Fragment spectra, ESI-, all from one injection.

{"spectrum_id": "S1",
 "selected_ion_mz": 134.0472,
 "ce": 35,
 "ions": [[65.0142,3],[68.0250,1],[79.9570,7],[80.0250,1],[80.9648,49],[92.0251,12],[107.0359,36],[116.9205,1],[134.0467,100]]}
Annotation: Ion formula C5H4N5-; adduct and structure open. Elutes at 1.7 min.

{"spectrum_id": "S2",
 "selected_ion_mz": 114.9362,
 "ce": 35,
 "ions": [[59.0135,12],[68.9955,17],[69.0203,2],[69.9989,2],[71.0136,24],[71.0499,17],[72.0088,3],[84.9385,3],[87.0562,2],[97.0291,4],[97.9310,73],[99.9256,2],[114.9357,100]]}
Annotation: No confident formula. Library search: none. The spectrum may be mixed. Elutes at 1.7 min.

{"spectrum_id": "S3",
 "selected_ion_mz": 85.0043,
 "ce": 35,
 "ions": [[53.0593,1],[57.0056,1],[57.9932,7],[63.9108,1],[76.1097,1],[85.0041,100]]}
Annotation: Ion C2HN2O2-, likely [M-H]- of C2H2N2O2; structure open. Estimated probability 0.89. Elutes at 1.7 min.
Ranked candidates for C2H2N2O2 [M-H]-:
1-cyano-N-hydroxyformamide, N#CC(=O)NO 0.06
Sydnone, O=c1cn[nH]o1 0.04
none of these 0.90
Peak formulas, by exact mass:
57.9932 = CNO2- loss of HCN
85.0041 = precursor

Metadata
Organism: Homo sapiens
Instrument: Thermo Orbitrap Fusion Lumos Tribrid
Study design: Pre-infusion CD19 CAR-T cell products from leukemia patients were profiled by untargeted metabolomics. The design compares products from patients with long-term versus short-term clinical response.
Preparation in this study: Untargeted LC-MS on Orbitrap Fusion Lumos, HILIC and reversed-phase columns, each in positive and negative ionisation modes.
Clinical group: leukemia
Material: pre-infusion CD19 CAR-T cells
Method: HILIC negative mode
Sample: sample source: CAR-T cells
Data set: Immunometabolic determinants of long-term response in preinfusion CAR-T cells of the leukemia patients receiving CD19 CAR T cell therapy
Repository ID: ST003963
